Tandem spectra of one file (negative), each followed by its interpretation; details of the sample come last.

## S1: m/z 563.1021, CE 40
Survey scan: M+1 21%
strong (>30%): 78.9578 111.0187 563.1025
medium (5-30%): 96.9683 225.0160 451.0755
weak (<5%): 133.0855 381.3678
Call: Tentative composition C19H24N4O14P-. This scan alone may not settle the call. Eluted at 5.0 min.
Peak formulas, by exact mass: m/z 563.1025 C19H24N4O14P- precursor | m/z 111.0187 C4H3N2O2- | m/z 96.9683 H2O4P- | m/z 78.9578 O3P-
Possible structures for C19H25N4O14P [M-H]- (probability): COC1C(OP(=O)(O)OCC2OC(n3ccc(=O)[nH]c3=O)C(O)C2O)C(CO)OC1n1ccc(=O)[nH]c1=O: 0.22 | COC1C(O)C(COP(=O)(O)OC2C(CO)OC(n3ccc(=O)[nH]c3=O)C2O)OC1n1ccc(=O)[nH]c1=O: 0.08 | COC1C(O)C(COP(=O)(O)OC2C(O)C(CO)OC2n2ccc(=O)[nH]c2=O)OC1n1ccc(=O)[nH]c1=O: 0.05 | O=c1ccn(C2OC(COP(=O)(O)OC3C(CO)OC(n4ccc(=O)[nH]c4=O)C3CO)C(O)C2O)c(=O)[nH]1: 0.03 | something else: 0.62

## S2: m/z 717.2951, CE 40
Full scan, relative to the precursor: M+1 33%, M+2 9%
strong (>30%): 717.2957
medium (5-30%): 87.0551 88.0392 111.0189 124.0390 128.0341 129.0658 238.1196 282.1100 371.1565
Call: Formula: undetermined. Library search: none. Eluted at 5.1 min.

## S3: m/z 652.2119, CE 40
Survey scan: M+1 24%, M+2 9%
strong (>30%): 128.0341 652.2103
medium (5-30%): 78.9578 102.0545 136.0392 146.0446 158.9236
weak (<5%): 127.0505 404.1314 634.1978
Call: Formula: undetermined. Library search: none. Eluted at 5.0 min.

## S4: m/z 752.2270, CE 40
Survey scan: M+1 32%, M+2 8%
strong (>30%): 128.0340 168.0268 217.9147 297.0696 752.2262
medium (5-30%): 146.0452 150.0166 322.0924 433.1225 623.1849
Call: Formula: undetermined. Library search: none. Eluted at 5.0 min.

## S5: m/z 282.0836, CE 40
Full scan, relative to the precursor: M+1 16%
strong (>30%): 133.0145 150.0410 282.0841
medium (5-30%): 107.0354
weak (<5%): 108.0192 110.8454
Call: Likely Guanosine, Nc1nc2c(ncn2C2OC(CO)C(O)C2O)c(=O)[nH]1 or a close isomer (C10H13N5O5, [M-H]-). Likely class: Purine nucleosides. Eluted at 5.1 min.
Peak formulas, by exact mass: m/z 282.0841 C10H12N5O5- precursor | m/z 150.0410 C5H4N5O- | m/z 108.0192 C4H2N3O- | m/z 107.0354 C4H3N4-
Possible structures for C10H13N5O5 [M-H]- (probability): Guanosine, Nc1nc2c(ncn2C2OC(CO)C(O)C2O)c(=O)[nH]1: 0.32 | Crotonoside, Nc1nc(O)nc2c1ncn2C1OC(CO)C(O)C1O: 0.06 | something else: 0.62

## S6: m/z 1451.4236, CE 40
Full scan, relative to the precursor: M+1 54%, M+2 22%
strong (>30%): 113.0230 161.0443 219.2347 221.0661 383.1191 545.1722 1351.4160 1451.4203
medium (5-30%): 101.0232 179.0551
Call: Formula: undetermined. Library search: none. Eluted at 5.0 min.

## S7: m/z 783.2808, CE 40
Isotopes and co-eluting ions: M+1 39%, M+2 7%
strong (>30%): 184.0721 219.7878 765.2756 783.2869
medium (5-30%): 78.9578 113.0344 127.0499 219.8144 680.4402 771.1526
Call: Formula: undetermined. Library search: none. Eluted at 5.0 min.

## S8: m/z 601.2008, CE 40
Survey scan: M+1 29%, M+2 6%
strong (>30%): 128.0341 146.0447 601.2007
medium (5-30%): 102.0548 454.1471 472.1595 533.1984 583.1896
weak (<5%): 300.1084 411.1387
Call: Tentative composition C25H29N8O10-. Eluted at 5.0 min.
Peak formulas, by exact mass: m/z 601.2007 C25H29N8O10- precursor | m/z 583.1896 C25H27N8O9- (H2O lost) | m/z 533.1984 C23H29N6O9- (C2N2O lost) | m/z 146.0447 C5H8NO4- | m/z 128.0341 C5H6NO3- | m/z 102.0548 C4H8NO2-
Possible structures for C25H30N8O10 [M-H]- (probability): Nc1nc2c(c(=O)[nH]1)NC(CN(C=O)c1ccc(C(=O)NC(CCC(=O)NC(CCC(=O)O)C(=O)O)C(=O)O)cc1)CN2: 0.27 | Nc1nc2c(c(=O)[nH]1)N(C=O)C(CNc1ccc(C(=O)NC(CCC(=O)NC(CCC(=O)O)C(=O)O)C(=O)O)cc1)CN2: 0.09 | something else: 0.64

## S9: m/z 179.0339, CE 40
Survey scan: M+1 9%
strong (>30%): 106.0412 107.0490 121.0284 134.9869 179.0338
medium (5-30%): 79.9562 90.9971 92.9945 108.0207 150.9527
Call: Ion C9H7O4-, likely [M-H]- of C9H8O4; structure open. Eluted at 5.0 min.
Peak formulas, by exact mass: m/z 179.0338 C9H7O4- precursor | m/z 121.0284 C7H5O2- (C2H2O2 lost) | m/z 108.0207 C6H4O2-• | m/z 107.0490 C7H7O- (C2O3 lost) | m/z 106.0412 C7H6O-•
Possible structures for C9H8O4 [M-H]- (probability): 2-hydroxy-3-(4-hydroxyphenyl)prop-2-enoic acid, O=C(O)C(O)=Cc1ccc(O)cc1: 0.22 | something else: 0.78

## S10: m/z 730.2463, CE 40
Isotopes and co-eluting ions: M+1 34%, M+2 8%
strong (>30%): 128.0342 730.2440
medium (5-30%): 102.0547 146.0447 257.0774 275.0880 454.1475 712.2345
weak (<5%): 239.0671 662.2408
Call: Tentative formulas, best first: C34H40N3O15- (score 0.25, explains 100%). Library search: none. Eluted at 5.0 min.

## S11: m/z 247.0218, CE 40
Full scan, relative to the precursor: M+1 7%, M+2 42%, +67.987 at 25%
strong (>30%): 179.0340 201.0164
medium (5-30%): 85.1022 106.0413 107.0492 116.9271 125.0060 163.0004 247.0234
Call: Tentative composition C10H8NaO6-. This ion alone may not settle the call. Eluted at 5.1 min.
Peak formulas, by exact mass: m/z 247.0234 C10H8NaO6- precursor | m/z 201.0164 C9H6NaO4- (CH2O2 lost) | m/z 179.0340 C9H7O4- (CHNaO2 lost) | m/z 163.0004 C6H4NaO4- (C4H4O2 lost) | m/z 107.0492 C7H7O- | m/z 106.0413 C7H6O-•

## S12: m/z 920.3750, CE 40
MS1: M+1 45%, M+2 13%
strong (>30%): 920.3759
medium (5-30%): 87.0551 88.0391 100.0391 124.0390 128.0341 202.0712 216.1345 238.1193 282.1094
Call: Formula: undetermined. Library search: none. Eluted at 5.1 min.

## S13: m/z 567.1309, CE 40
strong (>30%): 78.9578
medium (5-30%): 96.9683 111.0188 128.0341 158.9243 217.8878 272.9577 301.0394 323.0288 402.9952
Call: Formula: undetermined. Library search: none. The spectrum may be mixed. Eluted at 5.0 min.

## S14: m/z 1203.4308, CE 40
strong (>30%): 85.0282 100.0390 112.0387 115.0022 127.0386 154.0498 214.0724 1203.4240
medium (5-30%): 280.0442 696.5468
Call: Formula: undetermined. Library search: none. The spectrum may be mixed. Eluted at 5.0 min.

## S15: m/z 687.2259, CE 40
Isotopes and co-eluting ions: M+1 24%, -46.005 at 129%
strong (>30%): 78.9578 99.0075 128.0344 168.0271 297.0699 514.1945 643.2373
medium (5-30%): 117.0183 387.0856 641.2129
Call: Formula: undetermined. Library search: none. Eluted at 5.0 min.

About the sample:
Organism: Edwardsiella tarda
Acquired on: Agilent 6470A
Material: Bacterial cells
Time: 5 h
Treatment: control (no arginine)
Medium: M9 minimal medium
Strain: ATCC 15947
Sample metadata: sample source: Wild-type
Study: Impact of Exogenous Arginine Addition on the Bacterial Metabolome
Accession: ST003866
